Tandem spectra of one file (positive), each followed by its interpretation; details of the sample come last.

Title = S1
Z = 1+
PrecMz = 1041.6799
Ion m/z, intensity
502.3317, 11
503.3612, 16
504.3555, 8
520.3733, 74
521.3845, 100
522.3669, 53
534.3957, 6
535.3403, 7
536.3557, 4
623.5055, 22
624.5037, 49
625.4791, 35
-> Ion formula probably C52H101N2O14P2+. The selected precursor is its M+2 isotope peak. Observed at 7.0 min.

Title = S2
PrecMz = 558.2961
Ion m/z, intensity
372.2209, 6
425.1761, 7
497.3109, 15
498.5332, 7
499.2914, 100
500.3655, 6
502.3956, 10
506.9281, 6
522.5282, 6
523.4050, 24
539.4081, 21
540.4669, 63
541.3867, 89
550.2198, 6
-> The ion is C26H50KNO7P+. Another ion of the same compound would help confirm this. Observed at 7.0 min.

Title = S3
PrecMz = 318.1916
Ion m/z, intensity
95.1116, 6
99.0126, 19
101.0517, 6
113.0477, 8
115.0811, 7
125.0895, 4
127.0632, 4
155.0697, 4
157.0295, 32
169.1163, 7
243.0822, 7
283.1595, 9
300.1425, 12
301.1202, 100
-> The ion is C15H28NO6+. This scan alone may not settle the call. Much of the strong signal is not assigned to this ion. Observed at 7.1 min.

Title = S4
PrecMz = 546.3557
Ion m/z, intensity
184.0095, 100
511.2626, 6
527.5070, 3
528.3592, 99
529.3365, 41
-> Ion formula probably C28H53NO7P+. This scan alone may not settle the call. Much of the strong signal is not assigned to this ion. Observed at 7.1 min.

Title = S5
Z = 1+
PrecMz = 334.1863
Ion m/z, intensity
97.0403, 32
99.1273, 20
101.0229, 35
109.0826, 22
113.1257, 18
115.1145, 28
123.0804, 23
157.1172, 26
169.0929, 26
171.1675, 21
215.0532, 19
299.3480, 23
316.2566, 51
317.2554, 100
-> The ion is C15H28NO7+. This scan alone may not settle the call. Observed at 7.2 min.

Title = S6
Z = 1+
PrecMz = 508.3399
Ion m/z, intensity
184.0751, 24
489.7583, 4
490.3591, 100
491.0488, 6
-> Ion formula probably C25H51NO7P+. Much of the strong signal is not assigned to this ion. Observed at 7.2 min.

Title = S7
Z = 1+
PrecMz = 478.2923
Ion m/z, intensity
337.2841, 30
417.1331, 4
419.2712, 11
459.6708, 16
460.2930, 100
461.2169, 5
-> Ion formula probably C23H45NO7P+. This scan alone may not settle the call. Observed at 7.2 min.

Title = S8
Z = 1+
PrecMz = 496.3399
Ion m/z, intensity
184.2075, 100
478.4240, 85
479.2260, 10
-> Ion formula probably C24H51NO7P+. Observed at 7.2 min.

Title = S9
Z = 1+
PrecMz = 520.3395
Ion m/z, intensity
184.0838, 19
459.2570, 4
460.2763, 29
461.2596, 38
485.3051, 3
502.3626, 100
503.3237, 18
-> The ion is C26H51NO7P+. This scan alone may not settle the call. Much of the strong signal is not assigned to this ion. Observed at 7.3 min.

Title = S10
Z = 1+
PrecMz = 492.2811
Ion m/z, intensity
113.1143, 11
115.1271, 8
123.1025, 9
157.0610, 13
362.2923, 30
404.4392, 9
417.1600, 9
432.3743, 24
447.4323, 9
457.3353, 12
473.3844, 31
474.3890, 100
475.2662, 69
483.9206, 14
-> The ion is C23H42NO10+. This scan alone may not settle the call. Observed at 7.3 min.

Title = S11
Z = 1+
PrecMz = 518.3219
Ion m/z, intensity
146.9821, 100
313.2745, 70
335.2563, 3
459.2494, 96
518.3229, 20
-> Precursor loses C3H9N to 459.2494. Fragments: 459.2494 C21H41NaO7P+, 313.2745 C19H37O3+, 146.9821 C2H5NaO4P+. A weak lead: LPC 16:0, C24H50NO7P, [M+Na]+. (p = 0.64). Observed at 7.3 min.

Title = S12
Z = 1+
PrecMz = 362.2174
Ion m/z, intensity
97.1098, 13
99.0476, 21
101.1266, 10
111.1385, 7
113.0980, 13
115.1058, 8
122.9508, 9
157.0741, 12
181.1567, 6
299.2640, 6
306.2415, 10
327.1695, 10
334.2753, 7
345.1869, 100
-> Ion formula probably C17H32NO7+. This scan alone may not settle the call. Observed at 7.3 min.

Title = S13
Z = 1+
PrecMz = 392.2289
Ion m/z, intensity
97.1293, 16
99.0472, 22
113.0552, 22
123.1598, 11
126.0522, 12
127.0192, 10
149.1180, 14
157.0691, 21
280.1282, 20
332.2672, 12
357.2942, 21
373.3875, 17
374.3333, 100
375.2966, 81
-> Ion formula probably C18H34NO8+. This scan alone may not settle the call. Observed at 7.4 min.

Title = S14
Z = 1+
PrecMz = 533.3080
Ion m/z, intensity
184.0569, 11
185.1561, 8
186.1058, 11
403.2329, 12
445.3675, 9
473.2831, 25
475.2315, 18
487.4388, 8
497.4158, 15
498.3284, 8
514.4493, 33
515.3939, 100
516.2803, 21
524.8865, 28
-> Ion formula probably C30H45O8+. This scan alone may not settle the call. Observed at 7.5 min.

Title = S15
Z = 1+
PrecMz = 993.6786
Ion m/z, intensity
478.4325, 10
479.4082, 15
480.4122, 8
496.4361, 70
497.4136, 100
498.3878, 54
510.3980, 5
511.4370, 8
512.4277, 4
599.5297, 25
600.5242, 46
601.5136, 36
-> Ion formula probably C48H101N2O14P2+. The selected precursor is its M+2 isotope peak. (p = 0.86). Observed at 7.6 min.

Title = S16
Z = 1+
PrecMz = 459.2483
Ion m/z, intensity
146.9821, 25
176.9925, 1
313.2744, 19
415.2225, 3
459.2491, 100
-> [M+Na]+ of C21H41O7P; a weak lead is C=COP(=O)(O)OCC(O)COC(=O)CCCCCCCCCCCCCCC or something close to it. Likely class: Glycerophospholipids. (p = 0.51). Observed at 7.6 min.
Structure candidates for C21H41O7P [M+Na]+, most likely first: C=COP(=O)(O)OCC(O)COC(=O)CCCCCCCCCCCCCCC 0.25; CCCCCCCCCCCCCCCC(=O)OCC(O)COP1(=O)OCCO1 (in silico) 0.10; none of these 0.65

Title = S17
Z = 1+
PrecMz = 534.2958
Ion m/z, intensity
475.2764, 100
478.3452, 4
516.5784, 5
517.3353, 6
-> The ion is C24H50KNO7P+. This scan alone may not settle the call. Much of the strong signal is not assigned to this ion. Observed at 7.7 min.

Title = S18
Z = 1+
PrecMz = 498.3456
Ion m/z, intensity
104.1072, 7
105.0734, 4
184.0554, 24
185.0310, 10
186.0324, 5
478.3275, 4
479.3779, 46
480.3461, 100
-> Ion formula probably C24H51NO7P+. The selected precursor is its M+2 isotope peak. Observed at 7.7 min.

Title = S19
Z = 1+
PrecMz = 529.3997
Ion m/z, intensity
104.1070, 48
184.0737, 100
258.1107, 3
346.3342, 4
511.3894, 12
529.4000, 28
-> Precursor loses H2O to 511.3894. By mass alone: 104.1070 C5H14NO+. Commonly read as 104.1070 (choline), though other structures fit. Candidate ion formulas, none certain: C32H53N2O4+ (score 0.82, explains 89%); C25H58N2O7P+ (score 0.16, explains 100%). Top candidate: [M+H]+ of C32H52N2O4. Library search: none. Observed at 7.7 min.

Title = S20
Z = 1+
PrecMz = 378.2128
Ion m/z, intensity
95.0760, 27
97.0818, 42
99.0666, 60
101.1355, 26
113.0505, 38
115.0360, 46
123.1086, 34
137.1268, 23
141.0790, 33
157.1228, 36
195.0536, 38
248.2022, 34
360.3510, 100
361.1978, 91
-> By mass alone: 157.1228 C9H17O2+, 99.0666 C3H7N4+. Formula: undetermined. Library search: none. Observed at 7.8 min.

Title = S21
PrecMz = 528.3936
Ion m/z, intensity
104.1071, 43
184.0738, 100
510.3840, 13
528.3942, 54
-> Precursor loses H2O to 510.3840. By mass alone: 104.1071 C5H14NO+. Commonly read as 104.1071 (choline), though other structures fit. Formula: undetermined. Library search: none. Observed at 7.8 min.

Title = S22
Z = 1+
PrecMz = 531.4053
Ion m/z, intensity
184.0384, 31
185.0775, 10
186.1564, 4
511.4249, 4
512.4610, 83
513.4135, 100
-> Ion formula probably C33H55O5+. This scan alone may not settle the call. Much of the strong signal is not assigned to this ion. Observed at 7.8 min.

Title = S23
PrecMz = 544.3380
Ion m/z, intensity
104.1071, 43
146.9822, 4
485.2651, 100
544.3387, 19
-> Precursor loses C3H9N to 485.2651. A weak lead: LPC 18:1, C26H52NO7P, [M+Na]+. Another ion of the same compound would help confirm this. (p = 0.51). Observed at 7.8 min.

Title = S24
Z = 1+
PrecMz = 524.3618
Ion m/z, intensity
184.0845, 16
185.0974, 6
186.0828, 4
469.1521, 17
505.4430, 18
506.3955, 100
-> Ion formula probably C26H53NO7P+. The selected precursor is its M+2 isotope peak. Observed at 7.9 min.

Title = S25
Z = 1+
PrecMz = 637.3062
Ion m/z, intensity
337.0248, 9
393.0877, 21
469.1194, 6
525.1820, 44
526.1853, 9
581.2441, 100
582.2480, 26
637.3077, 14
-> Precursor loses C4H8 to 581.2441. Ion formula probably C33H51O8P2+. (p = 0.58). Observed at 7.9 min.
Structure candidates for C33H50O8P2 [M+H]+, most likely first: CC(C)(C)c1ccc(OP2(=O)OCC3(CO2)COP(=O)(Oc2ccc(C(C)(C)C)cc2C(C)(C)C)OC3)c(C(C)(C)C)c1 0.47; none of these 0.53

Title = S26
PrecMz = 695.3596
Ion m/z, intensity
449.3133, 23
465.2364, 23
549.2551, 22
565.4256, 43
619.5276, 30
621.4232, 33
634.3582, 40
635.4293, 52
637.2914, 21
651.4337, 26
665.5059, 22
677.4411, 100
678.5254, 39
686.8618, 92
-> Ion formula probably C35H57N2O8P2+. Another ion of the same compound would help confirm this. Observed at 8.0 min.

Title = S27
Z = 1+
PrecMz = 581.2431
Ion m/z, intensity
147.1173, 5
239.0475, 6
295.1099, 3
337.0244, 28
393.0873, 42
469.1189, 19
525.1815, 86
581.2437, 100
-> Precursor loses C4H8 to 525.1815. By mass alone: 147.1173 C11H15+. Candidate ion formulas, none certain: C29H43O8P2+ (score 0.17, explains 100%). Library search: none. Observed at 8.0 min.

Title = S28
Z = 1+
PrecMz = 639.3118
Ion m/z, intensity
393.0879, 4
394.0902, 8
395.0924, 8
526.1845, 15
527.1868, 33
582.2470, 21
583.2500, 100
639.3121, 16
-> Precursor loses C4H8 to 583.2500. Candidate ion formulas, none certain: C31H47N2O12+ (score 0.17, explains 68%). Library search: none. Observed at 8.0 min.

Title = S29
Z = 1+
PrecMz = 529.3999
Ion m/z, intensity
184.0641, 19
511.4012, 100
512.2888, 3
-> Ion formula probably C32H53N2O4+. This scan alone may not settle the call. Much of the strong signal is not assigned to this ion. Observed at 8.2 min.

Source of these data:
Sample origin: Homo sapiens
MS platform: LTQ Velos ETD
Run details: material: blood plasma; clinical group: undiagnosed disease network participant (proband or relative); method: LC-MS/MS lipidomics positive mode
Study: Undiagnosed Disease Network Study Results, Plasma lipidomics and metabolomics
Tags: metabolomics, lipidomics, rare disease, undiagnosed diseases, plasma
